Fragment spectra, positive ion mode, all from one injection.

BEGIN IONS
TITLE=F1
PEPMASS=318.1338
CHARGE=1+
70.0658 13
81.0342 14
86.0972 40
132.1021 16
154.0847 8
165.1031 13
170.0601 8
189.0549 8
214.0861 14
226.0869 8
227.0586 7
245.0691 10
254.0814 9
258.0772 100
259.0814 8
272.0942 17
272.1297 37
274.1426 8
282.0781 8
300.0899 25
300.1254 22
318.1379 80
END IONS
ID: Mass differences fit H2O to 300.1254, CH2O2 to 272.1297, C2H6O to 272.0942. Fragments with one fitting formula: 132.1021 C6H14NO2+, 86.0972 C5H12N+, 81.0342 C5H5O+, 70.0658 C4H8N+. Commonly read as 86.0972 (leucine or isoleucine immonium), though other structures fit. Candidate ion formulas, none certain: C17H20NO5+ 0.95. If right, neutral C17H19NO5, [M+H]+. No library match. Retention 9.4 min.

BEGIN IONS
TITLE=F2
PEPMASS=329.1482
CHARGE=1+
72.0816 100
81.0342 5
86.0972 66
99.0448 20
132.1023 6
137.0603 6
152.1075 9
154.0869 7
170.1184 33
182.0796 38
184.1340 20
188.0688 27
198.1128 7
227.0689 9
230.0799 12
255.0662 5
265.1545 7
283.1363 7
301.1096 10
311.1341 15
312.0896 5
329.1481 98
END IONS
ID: C16H22N2NaO4+; most likely C16H22N2O4 as [M+Na]+. No structure assigned. Likely class: Carboxylic acids and derivatives. This ion alone may not settle the call. Estimated probability 0.81. Retention 9.4 min.

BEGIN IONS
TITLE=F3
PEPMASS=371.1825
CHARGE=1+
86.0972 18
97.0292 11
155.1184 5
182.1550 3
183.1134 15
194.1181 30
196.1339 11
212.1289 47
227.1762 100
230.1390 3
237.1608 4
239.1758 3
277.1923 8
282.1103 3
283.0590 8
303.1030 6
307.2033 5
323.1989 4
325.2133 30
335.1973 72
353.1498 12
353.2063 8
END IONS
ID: Fragments with one fitting formula: 97.0292 C5H5O2+, 86.0972 C5H12N+. Commonly read as 86.0972 (leucine or isoleucine immonium), though other structures fit. No formula scored well. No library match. Retention 9.4 min.

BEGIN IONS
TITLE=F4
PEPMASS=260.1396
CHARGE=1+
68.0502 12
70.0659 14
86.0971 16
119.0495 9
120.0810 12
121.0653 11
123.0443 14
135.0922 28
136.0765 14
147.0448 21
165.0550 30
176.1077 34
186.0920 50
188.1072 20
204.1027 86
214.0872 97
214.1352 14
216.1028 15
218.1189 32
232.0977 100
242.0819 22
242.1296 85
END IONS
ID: Mass differences fit H2O to 242.1296, CH2O2 to 214.1352. Tentative composition C14H18N3O2+. This ion alone may not settle the call. Estimated probability 0.86. Retention 9.4 min.

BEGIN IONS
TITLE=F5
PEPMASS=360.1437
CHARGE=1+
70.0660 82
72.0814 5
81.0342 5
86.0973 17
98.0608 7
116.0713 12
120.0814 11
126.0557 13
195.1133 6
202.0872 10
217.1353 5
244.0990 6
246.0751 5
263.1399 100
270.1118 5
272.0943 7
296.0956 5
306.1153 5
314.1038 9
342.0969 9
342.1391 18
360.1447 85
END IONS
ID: Tentative composition C19H22NO6+. This ion alone may not settle the call. Estimated probability 0.56. Retention 9.4 min.

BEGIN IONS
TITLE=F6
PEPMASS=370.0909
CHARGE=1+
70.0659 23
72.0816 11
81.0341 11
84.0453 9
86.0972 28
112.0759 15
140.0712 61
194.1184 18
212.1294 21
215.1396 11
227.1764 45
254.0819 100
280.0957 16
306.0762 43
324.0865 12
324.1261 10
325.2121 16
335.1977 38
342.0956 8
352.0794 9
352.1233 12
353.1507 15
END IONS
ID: Mass differences fit CH2O2 to 324.0865, CH2O2 + H2O to 306.0762. Tentative composition C19H16NO7+. Retention 9.5 min.

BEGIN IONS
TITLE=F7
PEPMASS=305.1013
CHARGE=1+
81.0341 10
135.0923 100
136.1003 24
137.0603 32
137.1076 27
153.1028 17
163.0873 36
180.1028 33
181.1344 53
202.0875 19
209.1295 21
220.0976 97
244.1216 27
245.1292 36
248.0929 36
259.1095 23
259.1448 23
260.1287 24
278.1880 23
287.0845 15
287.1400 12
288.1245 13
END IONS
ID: Fragments with one fitting formula: 153.1028 C8H13N2O+, 137.1076 C8H13N2+, 135.0923 C8H11N2+, 81.0341 C5H5O+. No formula scored well. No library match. Retention 9.5 min.

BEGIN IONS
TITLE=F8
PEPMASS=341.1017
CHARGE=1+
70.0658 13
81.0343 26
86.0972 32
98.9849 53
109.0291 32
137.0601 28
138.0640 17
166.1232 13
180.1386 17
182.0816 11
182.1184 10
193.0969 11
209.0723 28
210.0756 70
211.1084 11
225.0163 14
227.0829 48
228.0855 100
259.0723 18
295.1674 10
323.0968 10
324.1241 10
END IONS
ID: Fragments with one fitting formula: 166.1232 C10H16NO+, 109.0291 C6H5O2+, 86.0972 C5H12N+, 81.0343 C5H5O+, 70.0658 C4H8N+. Commonly read as 86.0972 (leucine or isoleucine immonium), though other structures fit. No formula scored well. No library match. Retention 9.4 min.

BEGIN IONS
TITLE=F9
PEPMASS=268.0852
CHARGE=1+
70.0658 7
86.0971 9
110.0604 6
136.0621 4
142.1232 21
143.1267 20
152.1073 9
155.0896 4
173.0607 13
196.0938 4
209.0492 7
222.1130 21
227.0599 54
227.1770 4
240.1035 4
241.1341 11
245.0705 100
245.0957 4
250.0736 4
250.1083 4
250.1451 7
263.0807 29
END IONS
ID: Fragments with one fitting formula: 152.1073 C9H14NO+, 142.1232 C8H16NO+, 110.0604 C6H8NO+, 86.0971 C5H12N+, 70.0658 C4H8N+. No formula scored well. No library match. Retention 9.5 min.

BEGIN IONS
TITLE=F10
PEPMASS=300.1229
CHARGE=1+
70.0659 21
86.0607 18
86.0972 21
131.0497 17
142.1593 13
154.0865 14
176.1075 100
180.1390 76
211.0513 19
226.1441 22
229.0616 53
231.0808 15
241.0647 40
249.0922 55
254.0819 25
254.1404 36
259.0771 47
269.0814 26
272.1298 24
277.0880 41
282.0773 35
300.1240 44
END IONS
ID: Mass differences fit CO to 272.1298, CH5N to 269.0814, C2H6O to 254.0819. Tentative composition C17H18NO4+. Retention 9.5 min.

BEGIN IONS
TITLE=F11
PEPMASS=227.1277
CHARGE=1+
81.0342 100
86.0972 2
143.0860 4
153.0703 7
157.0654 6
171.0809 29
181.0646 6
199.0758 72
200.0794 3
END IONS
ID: C12H19O4+; most likely C12H18O4 as [M+H]+. No structure assigned. Retention 9.5 min.

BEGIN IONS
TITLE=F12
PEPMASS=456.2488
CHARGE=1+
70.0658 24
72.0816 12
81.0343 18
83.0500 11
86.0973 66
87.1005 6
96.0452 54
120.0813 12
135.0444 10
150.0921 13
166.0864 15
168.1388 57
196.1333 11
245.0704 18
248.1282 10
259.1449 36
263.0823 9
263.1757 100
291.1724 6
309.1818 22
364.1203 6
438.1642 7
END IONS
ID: C25H34N3O5+; most likely C25H33N3O5 as [M+H]+. No structure assigned. Estimated probability 0.75. Retention 9.5 min.

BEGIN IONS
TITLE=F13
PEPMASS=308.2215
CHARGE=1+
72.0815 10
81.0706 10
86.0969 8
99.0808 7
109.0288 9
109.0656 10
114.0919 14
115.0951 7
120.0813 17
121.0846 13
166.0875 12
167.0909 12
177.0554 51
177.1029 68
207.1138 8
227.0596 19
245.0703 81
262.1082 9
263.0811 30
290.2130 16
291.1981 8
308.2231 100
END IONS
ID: Mass differences fit H2O to 290.2130. Fragments with one fitting formula: 166.0875 C9H12NO2+, 120.0813 C8H10N+, 114.0919 C6H12NO+, 109.0656 C7H9O+, 109.0288 C6H5O2+, 86.0969 C5H12N+, 81.0706 C6H9+, 72.0815 C4H10N+. Commonly read as 120.0813 (phenylalanine immonium), though other structures fit. No formula scored well. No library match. Retention 9.5 min.

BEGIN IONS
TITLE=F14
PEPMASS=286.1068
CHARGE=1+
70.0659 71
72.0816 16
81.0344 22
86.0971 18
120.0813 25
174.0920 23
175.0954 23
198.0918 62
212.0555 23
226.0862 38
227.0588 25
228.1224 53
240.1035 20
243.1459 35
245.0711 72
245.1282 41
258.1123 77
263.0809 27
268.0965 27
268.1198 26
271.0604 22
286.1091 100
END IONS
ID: Mass differences fit CO to 258.1123, CH2O2 to 240.1035, C2H4O2 to 226.0862. Tentative composition C16H16NO4+. Retention 9.4 min.

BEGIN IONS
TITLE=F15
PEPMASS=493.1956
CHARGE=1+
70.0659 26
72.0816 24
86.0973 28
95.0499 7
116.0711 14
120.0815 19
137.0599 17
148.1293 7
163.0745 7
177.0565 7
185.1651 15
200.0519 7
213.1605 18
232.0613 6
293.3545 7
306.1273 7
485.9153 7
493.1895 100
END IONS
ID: Fragments with one fitting formula: 120.0815 C8H10N+, 116.0711 C5H10NO2+, 95.0499 C6H7O+, 86.0973 C5H12N+, 72.0816 C4H10N+, 70.0659 C4H8N+. Commonly read as 120.0815 (phenylalanine immonium), 86.0973 (leucine or isoleucine immonium), 70.0659 (proline immonium), though other structures fit. No formula scored well. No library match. Retention 9.5 min.

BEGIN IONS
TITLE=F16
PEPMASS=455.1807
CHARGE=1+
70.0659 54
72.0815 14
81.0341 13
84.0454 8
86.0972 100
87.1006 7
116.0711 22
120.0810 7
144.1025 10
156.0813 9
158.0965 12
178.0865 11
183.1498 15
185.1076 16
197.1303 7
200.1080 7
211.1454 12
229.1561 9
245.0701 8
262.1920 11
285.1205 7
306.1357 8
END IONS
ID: Fragments with one fitting formula: 156.0813 C11H10N+, 144.1025 C7H14NO2+, 116.0711 C5H10NO2+, 86.0972 C5H12N+, 84.0454 C4H6NO+, 81.0341 C5H5O+, 72.0815 C4H10N+, 70.0659 C4H8N+. Commonly read as 86.0972 (leucine or isoleucine immonium), 70.0659 (proline immonium), though other structures fit. No formula scored well. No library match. Retention 9.5 min.

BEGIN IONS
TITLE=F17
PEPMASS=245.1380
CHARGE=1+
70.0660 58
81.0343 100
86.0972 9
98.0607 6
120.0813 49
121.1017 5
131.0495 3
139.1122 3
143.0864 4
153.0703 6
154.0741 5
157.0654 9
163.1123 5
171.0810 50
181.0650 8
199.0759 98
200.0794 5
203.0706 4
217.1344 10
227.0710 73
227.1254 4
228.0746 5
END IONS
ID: Fragments with one fitting formula: 121.1017 C9H13+, 120.0813 C8H10N+, 98.0607 C5H8NO+, 86.0972 C5H12N+, 81.0343 C5H5O+, 70.0660 C4H8N+. Commonly read as 120.0813 (phenylalanine immonium), 70.0660 (proline immonium), though other structures fit. No formula scored well. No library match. Retention 9.5 min.

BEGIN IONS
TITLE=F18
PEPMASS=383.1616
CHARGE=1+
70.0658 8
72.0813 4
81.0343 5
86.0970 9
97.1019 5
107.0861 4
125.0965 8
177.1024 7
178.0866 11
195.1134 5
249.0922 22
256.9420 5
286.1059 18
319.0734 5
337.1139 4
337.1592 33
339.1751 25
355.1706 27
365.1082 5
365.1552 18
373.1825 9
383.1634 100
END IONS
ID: Fragments with one fitting formula: 125.0965 C8H13O+, 107.0861 C8H11+, 97.1019 C7H13+, 86.0970 C5H12N+, 81.0343 C5H5O+, 72.0813 C4H10N+, 70.0658 C4H8N+. Commonly read as 86.0970 (leucine or isoleucine immonium), 70.0658 (proline immonium), though other structures fit. No formula scored well. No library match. Retention 9.4 min.

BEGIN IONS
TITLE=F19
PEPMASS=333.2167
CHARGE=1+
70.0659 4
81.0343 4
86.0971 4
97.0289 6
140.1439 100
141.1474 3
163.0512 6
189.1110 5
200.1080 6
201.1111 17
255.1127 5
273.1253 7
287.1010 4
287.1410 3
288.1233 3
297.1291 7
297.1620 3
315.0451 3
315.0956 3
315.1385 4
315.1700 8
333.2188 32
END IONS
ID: Tentative composition C19H29N2O3+. Estimated probability 0.52. Retention 9.5 min.

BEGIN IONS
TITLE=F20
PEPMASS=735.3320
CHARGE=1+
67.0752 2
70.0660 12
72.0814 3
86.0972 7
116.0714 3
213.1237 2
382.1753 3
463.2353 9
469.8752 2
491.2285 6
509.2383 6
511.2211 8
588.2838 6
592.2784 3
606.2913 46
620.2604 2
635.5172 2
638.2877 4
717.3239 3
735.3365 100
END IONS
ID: Mass differences fit C5H7NO3 to 606.2913. Fragments with one fitting formula: 116.0714 C5H10NO2+, 86.0972 C5H12N+, 72.0814 C4H10N+, 70.0660 C4H8N+. Commonly read as 70.0660 (proline immonium), though other structures fit. Candidate ion formulas, none certain: C36H51N2O14+ 0.37. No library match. Retention 9.5 min.

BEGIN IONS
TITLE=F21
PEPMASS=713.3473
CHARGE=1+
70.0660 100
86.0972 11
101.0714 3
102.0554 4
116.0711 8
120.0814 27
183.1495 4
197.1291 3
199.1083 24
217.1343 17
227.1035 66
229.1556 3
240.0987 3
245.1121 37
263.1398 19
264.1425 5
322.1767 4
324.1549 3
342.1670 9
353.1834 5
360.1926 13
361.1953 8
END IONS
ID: Fragments with one fitting formula: 120.0814 C8H10N+, 116.0711 C5H10NO2+, 86.0972 C5H12N+, 70.0660 C4H8N+. Commonly read as 120.0814 (phenylalanine immonium), 70.0660 (proline immonium), though other structures fit. No formula scored well. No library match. Retention 9.4 min.

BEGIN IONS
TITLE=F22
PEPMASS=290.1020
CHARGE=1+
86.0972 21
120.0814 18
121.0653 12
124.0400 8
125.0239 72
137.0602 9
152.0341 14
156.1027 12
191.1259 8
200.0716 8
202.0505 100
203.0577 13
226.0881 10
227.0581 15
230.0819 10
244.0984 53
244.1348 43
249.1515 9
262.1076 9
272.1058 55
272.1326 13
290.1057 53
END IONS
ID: Mass differences fit CH2O2 to 244.0984, CH2O2 + H2O to 226.0881. Fragments with one fitting formula: 156.1027 C8H14NO2+, 125.0239 C6H5O3+, 124.0400 C6H6NO2+, 121.0653 C8H9O+, 120.0814 C8H10N+, 86.0972 C5H12N+. Commonly read as 120.0814 (phenylalanine immonium), 86.0972 (leucine or isoleucine immonium), though other structures fit. No formula scored well. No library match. Retention 9.4 min.

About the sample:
Source given for the study: cereal vinegar sediment (food)
Instrument: Q Exactive HF-X
Extract: 80% methanol
Method: positive mode, HSS T3, Q Exactive HF-X
Material: cereal vinegar sediment
Project: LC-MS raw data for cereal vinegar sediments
Tags: cereal vinegar sediment, LC-MS
